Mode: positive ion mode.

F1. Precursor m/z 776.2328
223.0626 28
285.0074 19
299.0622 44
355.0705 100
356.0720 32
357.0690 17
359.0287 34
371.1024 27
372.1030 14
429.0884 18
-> Likely siloxane background ion. Retention time: 629 s.

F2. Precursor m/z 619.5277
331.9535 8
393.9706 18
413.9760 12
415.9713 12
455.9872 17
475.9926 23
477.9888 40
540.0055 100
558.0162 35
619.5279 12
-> Ion formula probably C39H71O5+. Much of the strong signal is not assigned to this ion. Retention time: 643 s.

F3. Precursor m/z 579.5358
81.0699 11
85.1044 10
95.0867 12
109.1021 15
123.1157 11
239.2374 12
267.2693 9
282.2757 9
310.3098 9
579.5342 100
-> Ion formula probably C37H71O4+. Retention time: 653 s.

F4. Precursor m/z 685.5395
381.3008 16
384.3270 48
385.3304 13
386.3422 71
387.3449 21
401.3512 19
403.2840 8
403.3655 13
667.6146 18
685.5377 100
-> The ion is C41H74NaO6+. This scan alone may not settle the call. Retention time: 663 s.

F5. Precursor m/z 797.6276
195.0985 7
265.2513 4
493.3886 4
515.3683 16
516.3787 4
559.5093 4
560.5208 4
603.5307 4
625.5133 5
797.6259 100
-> Ion formula probably C48H86NaO7+. Retention time: 722 s.
Annotated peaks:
  797.6259 = C48H86NaO7+ (precursor)
  625.5133 = C39H70NaO4+
  603.5307 = C37H72NaO4+
  560.5208 = C37H68O3+•
  515.3683 = C30H52NaO5+
  195.0985 = C9H16NaO3+

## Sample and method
MS platform: maXis
Study design: Beverage samples (teas, coffees, juices, sodas, milks, beers, wines, fermented drinks) were profiled by untargeted LC-MS/MS after ethanol extraction. The study catalogues food metabolomes for a food ontology; there is no treatment design.
Sample metadata: run type: blank; method: C18 UHPLC, positive mode, maXis Impact
Title: GFOP - Food - Beverage - plate28 beverage
